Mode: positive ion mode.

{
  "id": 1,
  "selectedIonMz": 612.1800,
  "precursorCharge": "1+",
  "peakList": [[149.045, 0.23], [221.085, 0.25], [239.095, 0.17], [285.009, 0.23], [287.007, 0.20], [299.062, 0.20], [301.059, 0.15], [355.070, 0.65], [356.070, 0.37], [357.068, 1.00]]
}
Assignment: Reads as siloxane background ion. This scan alone may not settle the call. (p = 0.93). It comes off at 1.2 min.

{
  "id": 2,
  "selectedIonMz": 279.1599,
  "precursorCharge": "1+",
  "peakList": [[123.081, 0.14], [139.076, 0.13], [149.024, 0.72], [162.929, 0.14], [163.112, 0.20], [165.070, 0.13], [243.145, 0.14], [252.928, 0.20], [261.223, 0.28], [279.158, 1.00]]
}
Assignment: Ion C16H23O4+, likely [M+H]+ of C16H22O4; structure open. It comes off at 1.3 min.

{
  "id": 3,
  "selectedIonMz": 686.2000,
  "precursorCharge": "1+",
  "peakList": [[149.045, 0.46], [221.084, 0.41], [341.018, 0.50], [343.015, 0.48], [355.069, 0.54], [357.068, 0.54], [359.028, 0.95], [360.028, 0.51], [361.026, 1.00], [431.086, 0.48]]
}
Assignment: Reads as siloxane background ion. (p = 0.95). It comes off at 1.6 min.

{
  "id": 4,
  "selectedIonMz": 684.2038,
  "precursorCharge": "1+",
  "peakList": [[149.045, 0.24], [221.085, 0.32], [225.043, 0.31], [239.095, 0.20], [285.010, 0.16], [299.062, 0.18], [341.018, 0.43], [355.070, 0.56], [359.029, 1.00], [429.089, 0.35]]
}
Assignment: Reads as siloxane background ion. (p = 0.95). It comes off at 2.2 min.

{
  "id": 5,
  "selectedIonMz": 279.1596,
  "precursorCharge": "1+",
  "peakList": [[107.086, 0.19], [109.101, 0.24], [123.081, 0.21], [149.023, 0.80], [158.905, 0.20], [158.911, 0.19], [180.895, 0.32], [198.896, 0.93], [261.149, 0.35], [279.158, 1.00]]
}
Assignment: Ion formula probably C16H23O4+. (p = 0.80). It comes off at 2.4 min.
Peak formulas, by exact mass: 107.086 = C8H11+ | 109.101 = C8H13+ | 123.081 = C8H11O+ | 149.023 = C8H5O3+ | 261.149 = C16H21O3+ | 279.158 = C16H23O4+ (precursor)
Chance of each structure for C16H22O4 [M+H]+: 2-Methyl butyl propyl phthalate, CCCOC(=O)c1ccccc1C(=O)OCC(C)CC, p=0.04 | Octyl hydrogen phthalate, CCCCCCCCOC(=O)c1ccccc1C(=O)O, p=0.04 | Diisobutyl phthalate, CC(C)COC(=O)c1ccccc1C(=O)OCC(C)C, p=0.03 | none of these, p=0.89

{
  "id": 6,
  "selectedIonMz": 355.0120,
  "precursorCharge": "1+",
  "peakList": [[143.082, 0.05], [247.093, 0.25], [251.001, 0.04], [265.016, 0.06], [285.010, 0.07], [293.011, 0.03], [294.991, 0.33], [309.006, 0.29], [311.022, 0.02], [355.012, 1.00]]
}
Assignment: Losses from the precursor: CH2O2 to 309.006, C2H4O2 to 294.991. Fragments with one fitting formula: 143.082 C6H11N2O2+. It comes off at 2.5 min.

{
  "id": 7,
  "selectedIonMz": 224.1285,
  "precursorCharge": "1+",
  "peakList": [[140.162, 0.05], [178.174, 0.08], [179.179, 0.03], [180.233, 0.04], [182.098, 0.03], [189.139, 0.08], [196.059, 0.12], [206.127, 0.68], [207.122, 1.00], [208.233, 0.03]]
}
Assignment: Ion formula probably C12H18NO3+. This scan alone may not settle the call. Some main peaks are unassigned, so the spectrum may be mixed. It comes off at 2.6 min.

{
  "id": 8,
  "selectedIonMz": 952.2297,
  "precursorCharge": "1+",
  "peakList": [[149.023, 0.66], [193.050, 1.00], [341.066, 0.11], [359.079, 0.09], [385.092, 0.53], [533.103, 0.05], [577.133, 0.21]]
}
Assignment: Ion C48H42NO20+, likely [M+NH4]+ of C48H38O20; structure open. (p = 0.76). It comes off at 2.8 min.
Peak formulas, by exact mass: 149.023 = C8H5O3+ | 193.050 = C10H9O4+ | 341.066 = C18H13O7+ | 385.092 = C20H17O8+ | 577.133 = C30H25O12+
Chance of each structure for C48H38O20 [M+NH4]+: O=C(O)c1ccc(C(=O)OCCOC(=O)c2ccc(C(=O)OCCOC(=O)c3ccc(C(=O)OCCOC(=O)c4ccc(C(=O)OCCOC(=O)c5ccc(C(=O)O)cc5)cc4)cc3)cc2)cc1 (in silico), p=0.14 | O=C(O)c1ccccc1C(=O)OCCOC(=O)c1ccccc1C(=O)OCCOC(=O)c1ccccc1C(=O)OCCOC(=O)c1ccccc1C(=O)OCCOC(=O)c1ccccc1C(=O)O (in silico), p=0.05 | none of these, p=0.81

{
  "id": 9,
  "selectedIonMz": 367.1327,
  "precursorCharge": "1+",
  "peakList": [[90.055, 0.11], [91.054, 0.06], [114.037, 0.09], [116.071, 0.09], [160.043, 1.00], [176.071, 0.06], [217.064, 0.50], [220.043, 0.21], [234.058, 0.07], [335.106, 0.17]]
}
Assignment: Likely COC(=O)C(NC(=O)Cc1ccccc1)C1NC(C(=O)O)C(C)(C)S1 (C17H22N2O5S, [M+H]+). (p = 0.72). It comes off at 2.8 min.
Peak formulas, by exact mass: 90.055 = C3H8NO2+ | 91.054 = C7H7+ benzyl/tropylium | 114.037 = C5H8NS+ | 116.071 = C5H10NO2+ | 160.043 = C6H10NO2S+ (piece *C1NC(C(=O)O)C(C)(C)S1) | 176.071 = C10H10NO2+ | 220.043 = C11H10NO2S+ | 234.058 = C12H12NO2S+ | 335.106 = C16H19N2O4S+
Chance of each structure for C17H22N2O5S [M+H]+: COC(=O)C(NC(=O)Cc1ccccc1)C1NC(C(=O)O)C(C)(C)S1, p=0.72 | none of these, p=0.28

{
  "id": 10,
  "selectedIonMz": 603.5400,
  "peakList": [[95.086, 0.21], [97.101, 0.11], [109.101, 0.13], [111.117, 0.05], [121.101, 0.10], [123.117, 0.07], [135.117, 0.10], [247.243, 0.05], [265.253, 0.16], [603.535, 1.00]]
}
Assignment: Fragments with one fitting formula: 135.117 C10H15+, 123.117 C9H15+, 121.101 C9H13+, 111.117 C8H15+, 109.101 C8H13+, 97.101 C7H13+, 95.086 C7H11+. It comes off at 3.0 min.

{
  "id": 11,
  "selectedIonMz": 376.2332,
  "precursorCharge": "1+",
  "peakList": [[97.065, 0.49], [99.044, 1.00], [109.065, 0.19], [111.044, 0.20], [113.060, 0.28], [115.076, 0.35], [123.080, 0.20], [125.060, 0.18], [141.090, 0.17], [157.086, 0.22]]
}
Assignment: Formula candidates: C18H34NO7+ (score 0.78, explains 97%). Assuming C18H34NO7+: fragment formulas: 157.086 C8H13O3+, 141.090 C8H13O2+, 125.060 C7H9O2+, 123.080 C8H11O+, 115.076 C6H11O2+, 113.060 C6H9O2+, 111.044 C6H7O2+, 109.065 C7H9O+, 99.044 C5H7O2+, 97.065 C6H9O+. It comes off at 3.0 min.

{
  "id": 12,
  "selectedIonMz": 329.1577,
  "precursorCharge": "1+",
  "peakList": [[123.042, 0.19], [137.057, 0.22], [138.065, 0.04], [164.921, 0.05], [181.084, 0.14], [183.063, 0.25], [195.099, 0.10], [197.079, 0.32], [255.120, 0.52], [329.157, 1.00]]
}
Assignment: Ion formula probably C14H26NaO7+. This scan alone may not settle the call. (p = 0.63). It comes off at 3.1 min.
Peak formulas, by exact mass: 123.042 = C5H8NaO2+ | 137.057 = C6H10NaO2+ | 181.084 = C8H14NaO3+ | 183.063 = C7H12NaO4+ | 195.099 = C9H16NaO3+ | 197.079 = C8H14NaO4+ | 255.120 = C11H20NaO5+ | 329.157 = C14H26NaO7+ (precursor)

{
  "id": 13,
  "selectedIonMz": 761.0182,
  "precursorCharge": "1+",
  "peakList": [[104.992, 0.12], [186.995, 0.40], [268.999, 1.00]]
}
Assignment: Likely salt cluster ion: C18H27O18Na10+. (p = 0.85). It comes off at 3.1 min.

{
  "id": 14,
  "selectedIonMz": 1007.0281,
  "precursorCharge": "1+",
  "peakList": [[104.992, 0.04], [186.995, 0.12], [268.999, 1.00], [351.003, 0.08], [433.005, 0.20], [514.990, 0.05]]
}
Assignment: Likely salt cluster ion: C24H36O24Na13+. (p = 0.54). It comes off at 3.2 min.

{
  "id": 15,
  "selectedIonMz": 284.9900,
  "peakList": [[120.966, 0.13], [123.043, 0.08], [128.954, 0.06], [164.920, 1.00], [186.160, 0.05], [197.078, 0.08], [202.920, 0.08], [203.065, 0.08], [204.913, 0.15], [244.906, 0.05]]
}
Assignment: Reads as inorganic or metal-containing ion. (p = 0.80). It comes off at 3.3 min.

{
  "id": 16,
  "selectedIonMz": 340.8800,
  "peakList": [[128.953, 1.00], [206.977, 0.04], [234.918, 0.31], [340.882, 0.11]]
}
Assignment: Reads as inorganic or metal-containing ion. (p = 0.80). It comes off at 3.4 min.

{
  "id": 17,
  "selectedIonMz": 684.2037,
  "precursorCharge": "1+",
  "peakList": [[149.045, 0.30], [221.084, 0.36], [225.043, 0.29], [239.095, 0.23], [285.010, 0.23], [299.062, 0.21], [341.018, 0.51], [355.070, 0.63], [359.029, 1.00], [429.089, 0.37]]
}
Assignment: Reads as siloxane background ion. (p = 0.95). It comes off at 3.5 min.

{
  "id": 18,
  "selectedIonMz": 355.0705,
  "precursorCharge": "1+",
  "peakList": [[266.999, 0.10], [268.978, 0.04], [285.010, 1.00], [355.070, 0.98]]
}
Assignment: Reads as siloxane background ion. (p = 0.95). It comes off at 3.6 min.

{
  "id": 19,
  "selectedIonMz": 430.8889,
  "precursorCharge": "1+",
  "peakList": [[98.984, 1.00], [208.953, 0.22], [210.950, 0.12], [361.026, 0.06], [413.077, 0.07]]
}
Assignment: Reads as inorganic or metal-containing ion. (p = 0.80). It comes off at 3.7 min.

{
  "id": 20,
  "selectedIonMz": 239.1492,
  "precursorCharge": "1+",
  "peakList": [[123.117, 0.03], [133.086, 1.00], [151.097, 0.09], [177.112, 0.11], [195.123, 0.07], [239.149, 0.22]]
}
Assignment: Tentatively pentaethylene glycol, OCCOCCOCCOCCOCCO (C10H22O6, [M+H]+). Class: Organooxygen compounds. (p = 0.70). It comes off at 3.7 min.
Peak formulas, by exact mass: 133.086 = C6H13O3+ | 151.097 = C6H15O4+ | 177.112 = C8H17O4+ | 195.123 = C8H19O5+ | 239.149 = C10H23O6+ (precursor)
Chance of each structure for C10H22O6 [M+H]+: pentaethylene glycol, OCCOCCOCCOCCOCCO, p=0.70 | none of these, p=0.30

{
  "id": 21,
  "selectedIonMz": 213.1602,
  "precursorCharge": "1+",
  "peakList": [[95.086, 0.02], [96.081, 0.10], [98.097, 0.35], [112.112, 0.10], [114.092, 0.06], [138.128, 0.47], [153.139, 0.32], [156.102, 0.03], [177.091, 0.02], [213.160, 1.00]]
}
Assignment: Ion formula probably C11H21N2O2+. (p = 0.73). It comes off at 3.9 min.
Peak formulas, by exact mass: 95.086 = C7H11+ | 96.081 = C6H10N+ | 98.097 = C6H12N+ | 112.112 = C7H14N+ | 114.092 = C6H12NO+ | 138.128 = C9H16N+ | 153.139 = C9H17N2+ | 156.102 = C8H14NO2+ | 213.160 = C11H21N2O2+ (precursor)

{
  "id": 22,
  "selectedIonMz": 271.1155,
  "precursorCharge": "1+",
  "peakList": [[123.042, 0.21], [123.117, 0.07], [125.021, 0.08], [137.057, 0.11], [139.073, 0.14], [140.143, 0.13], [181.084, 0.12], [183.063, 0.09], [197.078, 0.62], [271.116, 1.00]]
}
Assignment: Losses from the precursor: C5H8O4 to 139.073. It comes off at 4.1 min.

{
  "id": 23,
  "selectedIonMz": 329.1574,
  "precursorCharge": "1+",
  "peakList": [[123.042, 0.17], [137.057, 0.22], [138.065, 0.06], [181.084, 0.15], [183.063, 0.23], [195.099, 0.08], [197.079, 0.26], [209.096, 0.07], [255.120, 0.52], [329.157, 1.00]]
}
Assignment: Ion formula probably C14H26NaO7+. This scan alone may not settle the call. (p = 0.68). It comes off at 4.1 min.
Peak formulas, by exact mass: 123.042 = C5H8NaO2+ | 137.057 = C6H10NaO2+ | 181.084 = C8H14NaO3+ | 183.063 = C7H12NaO4+ | 195.099 = C9H16NaO3+ | 197.079 = C8H14NaO4+ | 255.120 = C11H20NaO5+ | 329.157 = C14H26NaO7+ (precursor)

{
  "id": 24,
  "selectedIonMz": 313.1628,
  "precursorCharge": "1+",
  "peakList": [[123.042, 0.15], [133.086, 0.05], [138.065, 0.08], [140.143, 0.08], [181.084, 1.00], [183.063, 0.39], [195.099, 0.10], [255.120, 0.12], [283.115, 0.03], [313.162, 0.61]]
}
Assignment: Ion C14H26NaO6+, likely [M+Na]+ of C14H26O6; structure open. (p = 0.87). It comes off at 4.2 min.
Peak formulas, by exact mass: 123.042 = C5H8NaO2+ | 133.086 = C6H13O3+ | 181.084 = C8H14NaO3+ | 183.063 = C7H12NaO4+ | 195.099 = C9H16NaO3+ | 255.120 = C11H20NaO5+ | 313.162 = C14H26NaO6+ (precursor)

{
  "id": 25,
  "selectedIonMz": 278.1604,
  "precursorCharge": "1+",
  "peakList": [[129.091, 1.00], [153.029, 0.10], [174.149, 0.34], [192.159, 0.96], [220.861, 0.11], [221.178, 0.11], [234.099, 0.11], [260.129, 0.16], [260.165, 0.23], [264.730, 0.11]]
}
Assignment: Losses from the precursor: C3H2O3 to 192.159. Formula candidates: C12H24NO6+ (score 0.27, explains 50%). It comes off at 4.3 min.

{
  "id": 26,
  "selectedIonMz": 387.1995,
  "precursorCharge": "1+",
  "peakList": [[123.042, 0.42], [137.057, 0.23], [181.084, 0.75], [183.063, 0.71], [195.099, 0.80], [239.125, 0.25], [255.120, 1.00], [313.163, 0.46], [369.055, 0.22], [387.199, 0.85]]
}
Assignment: Ion C17H32NaO8+, likely [M+Na]+ of C17H32O8; structure open. (p = 0.86). It comes off at 4.3 min.
Peak formulas, by exact mass: 123.042 = C5H8NaO2+ | 137.057 = C6H10NaO2+ | 181.084 = C8H14NaO3+ | 183.063 = C7H12NaO4+ | 195.099 = C9H16NaO3+ | 239.125 = C11H20NaO4+ | 255.120 = C11H20NaO5+ | 313.163 = C14H26NaO6+ | 387.199 = C17H32NaO8+ (precursor)

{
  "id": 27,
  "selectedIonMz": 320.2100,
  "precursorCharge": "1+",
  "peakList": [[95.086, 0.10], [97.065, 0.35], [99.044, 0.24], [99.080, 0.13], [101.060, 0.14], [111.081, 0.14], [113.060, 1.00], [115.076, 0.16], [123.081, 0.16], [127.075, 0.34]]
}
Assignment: Fragments with one fitting formula: 115.076 C6H11O2+, 111.081 C7H11O+, 101.060 C5H9O2+, 97.065 C6H9O+, 95.086 C7H11+. It comes off at 4.6 min.

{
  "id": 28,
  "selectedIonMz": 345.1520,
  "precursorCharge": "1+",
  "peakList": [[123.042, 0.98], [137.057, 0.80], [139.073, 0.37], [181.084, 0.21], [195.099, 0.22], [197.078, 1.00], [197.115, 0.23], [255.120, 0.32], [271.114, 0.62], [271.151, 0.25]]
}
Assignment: Ion C14H26NaO8+, likely [M+Na]+ of C14H26O8; structure open. (p = 0.77). It comes off at 4.7 min.
Peak formulas, by exact mass: 123.042 = C5H8NaO2+ | 137.057 = C6H10NaO2+ | 139.073 = C6H12NaO2+ | 181.084 = C8H14NaO3+ | 195.099 = C9H16NaO3+ | 197.078 = C8H14NaO4+ | 197.115 = C9H18NaO3+ | 255.120 = C11H20NaO5+ | 271.114 = C11H20NaO6+ | 271.151 = C12H24NaO5+

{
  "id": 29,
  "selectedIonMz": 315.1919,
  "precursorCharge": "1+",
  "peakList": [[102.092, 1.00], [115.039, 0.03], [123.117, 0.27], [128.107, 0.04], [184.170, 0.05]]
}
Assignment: Ion formula probably C15H27N2O5+. This ion alone may not settle the call. (p = 0.72). It comes off at 4.9 min.
Peak formulas, by exact mass: 102.092 = C5H12NO+ | 123.117 = C9H15+ | 184.170 = C11H22NO+

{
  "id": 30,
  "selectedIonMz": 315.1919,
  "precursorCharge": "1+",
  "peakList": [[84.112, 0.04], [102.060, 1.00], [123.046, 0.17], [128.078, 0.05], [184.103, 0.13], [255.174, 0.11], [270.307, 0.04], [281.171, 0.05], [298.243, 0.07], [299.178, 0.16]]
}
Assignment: Ion formula probably C15H27N2O5+. This ion alone may not settle the call. Some main peaks are unassigned, so the spectrum may be mixed. It comes off at 4.9 min.

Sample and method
Sample origin: Homo sapiens
Instrument: LTQ Orbitrap Velos
Sample: time: 36 h; method: lipidomics, positive mode, LC-MS/MS, LTQ Orbitrap Velos; treatment: icMERS-CoV infection; extract: MPLEx chloroform/methanol, lipid phase; material: primary human airway epithelial cells
Project: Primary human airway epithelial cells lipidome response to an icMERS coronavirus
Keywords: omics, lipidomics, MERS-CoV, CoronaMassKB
